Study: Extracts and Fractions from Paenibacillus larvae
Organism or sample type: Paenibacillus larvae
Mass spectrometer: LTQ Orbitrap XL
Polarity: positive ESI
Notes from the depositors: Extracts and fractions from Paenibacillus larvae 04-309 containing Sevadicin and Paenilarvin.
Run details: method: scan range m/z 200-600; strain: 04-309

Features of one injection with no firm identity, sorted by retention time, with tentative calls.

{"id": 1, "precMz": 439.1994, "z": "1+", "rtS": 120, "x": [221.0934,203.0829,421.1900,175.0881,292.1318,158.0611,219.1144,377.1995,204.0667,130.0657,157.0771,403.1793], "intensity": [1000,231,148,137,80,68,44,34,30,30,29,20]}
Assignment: Ion C23H27N4O5+, likely [M+H]+ of C23H26N4O5; structure open.

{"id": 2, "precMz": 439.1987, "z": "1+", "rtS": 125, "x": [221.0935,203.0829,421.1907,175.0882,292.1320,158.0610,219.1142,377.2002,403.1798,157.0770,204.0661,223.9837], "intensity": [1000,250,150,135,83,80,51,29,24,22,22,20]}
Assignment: Ion C23H27N4O5+, likely [M+H]+ of C23H26N4O5; structure open.

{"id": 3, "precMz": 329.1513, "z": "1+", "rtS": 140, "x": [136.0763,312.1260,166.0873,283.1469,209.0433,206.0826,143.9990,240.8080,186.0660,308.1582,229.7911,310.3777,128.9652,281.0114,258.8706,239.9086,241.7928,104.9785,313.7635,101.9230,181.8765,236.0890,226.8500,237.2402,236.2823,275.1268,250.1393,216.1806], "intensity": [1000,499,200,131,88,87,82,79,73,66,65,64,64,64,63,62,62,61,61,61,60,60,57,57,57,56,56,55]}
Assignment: [M+H]+ of C18H20N2O4; a weak lead is Tyr-Phe, NC(Cc1ccc(O)cc1)C(=O)NC(Cc1ccccc1)C(=O)O or something close to it. (p = 0.62).
Annotated peaks: m/z 136.0763 C8H10NO+ (C10H11NO3 lost)
Chance of each structure for C18H20N2O4 [M+H]+: Tyr-Phe, NC(Cc1ccc(O)cc1)C(=O)NC(Cc1ccccc1)C(=O)O: 0.22; NC(Cc1ccccc1O)C(=O)NC(Cc1ccccc1)C(=O)O (in silico): 0.03; other: 0.75

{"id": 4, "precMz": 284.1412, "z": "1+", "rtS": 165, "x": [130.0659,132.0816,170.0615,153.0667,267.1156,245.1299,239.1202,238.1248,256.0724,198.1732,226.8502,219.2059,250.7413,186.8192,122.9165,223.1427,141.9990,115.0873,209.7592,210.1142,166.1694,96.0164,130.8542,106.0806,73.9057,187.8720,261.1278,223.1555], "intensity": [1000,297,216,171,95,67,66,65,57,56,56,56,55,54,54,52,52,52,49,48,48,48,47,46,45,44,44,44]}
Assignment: [M+H]+ of C16H17N3O2; a weak lead is cyclo(L-Trp-L-Pro), O=C1NC(Cc2c[nH]c3ccccc23)C(=O)N2CCCC12 or something close to it. (p = 0.58).
Annotated peaks: m/z 115.0873 C5H11N2O+ (C11H7NO lost); m/z 130.0659 C9H8N+ (C7H10N2O2 lost); m/z 132.0816 C9H10N+ (C7H8N2O2 lost); m/z 153.0667 C7H9N2O2+ (C9H9N lost)
Chance of each structure for C16H17N3O2 [M+H]+: cyclo(L-Trp-L-Pro), O=C1NC(Cc2c[nH]c3ccccc23)C(=O)N2CCCC12: 0.58; other: 0.42

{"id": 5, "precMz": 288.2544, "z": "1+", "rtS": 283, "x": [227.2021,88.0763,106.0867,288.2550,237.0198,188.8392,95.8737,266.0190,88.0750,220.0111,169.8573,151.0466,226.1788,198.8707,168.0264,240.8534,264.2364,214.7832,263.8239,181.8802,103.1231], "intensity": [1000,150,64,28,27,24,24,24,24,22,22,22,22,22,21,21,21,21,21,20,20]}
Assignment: Tentative composition C16H34NO3+. A better scan would help confirm this.

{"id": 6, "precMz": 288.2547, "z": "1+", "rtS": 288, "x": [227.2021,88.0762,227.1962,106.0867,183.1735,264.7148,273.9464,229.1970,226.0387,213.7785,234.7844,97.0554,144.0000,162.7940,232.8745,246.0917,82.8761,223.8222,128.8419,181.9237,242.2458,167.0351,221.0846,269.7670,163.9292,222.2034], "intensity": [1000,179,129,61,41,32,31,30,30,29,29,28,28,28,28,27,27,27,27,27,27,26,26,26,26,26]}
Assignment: Tentative composition C16H34NO3+.
